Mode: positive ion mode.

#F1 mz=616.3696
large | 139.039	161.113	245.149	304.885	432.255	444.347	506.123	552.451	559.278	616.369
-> Best ion formula, uncertain: C31H54NO11+. This ion alone may not settle the call. Much of the strong signal is not assigned to this ion. RT = 4.9 min

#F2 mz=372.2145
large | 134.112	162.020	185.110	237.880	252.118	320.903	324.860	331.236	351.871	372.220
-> Best ion formula, uncertain: C17H35NNaO4S+. This ion alone may not settle the call. RT = 5.7 min

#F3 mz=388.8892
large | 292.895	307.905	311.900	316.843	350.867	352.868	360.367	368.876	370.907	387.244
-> Precursor loses 2 H2O to 352.868. RT = 6.1 min

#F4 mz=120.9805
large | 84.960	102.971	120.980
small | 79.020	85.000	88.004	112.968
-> Precursor loses H2O to 102.971, 2 H2O to 84.960. RT = 7.0 min

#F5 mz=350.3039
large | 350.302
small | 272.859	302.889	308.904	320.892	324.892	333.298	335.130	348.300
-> Best ion formula, uncertain: C20H41NNaO2+. This ion alone may not settle the call. RT = 7.4 min

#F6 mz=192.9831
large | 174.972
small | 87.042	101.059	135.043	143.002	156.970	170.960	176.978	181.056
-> Candidate ion formulas, none certain: C6H7ClO3P+, score 0.12. Precursor loses H2O to 174.972. RT = 4.3 min

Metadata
Organism or sample type: Homo sapiens
Instrument: maXis
Study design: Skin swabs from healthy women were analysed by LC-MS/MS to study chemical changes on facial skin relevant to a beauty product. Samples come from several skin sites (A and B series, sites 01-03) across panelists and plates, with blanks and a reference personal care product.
Extract: ethanol-water 1:1
Clinical group: healthy
Material: facial skin swab
Method: C18 reverse phase, ESI positive, maXis
Study: Shiseido skin samples
Tags: skin, beauty products
Repository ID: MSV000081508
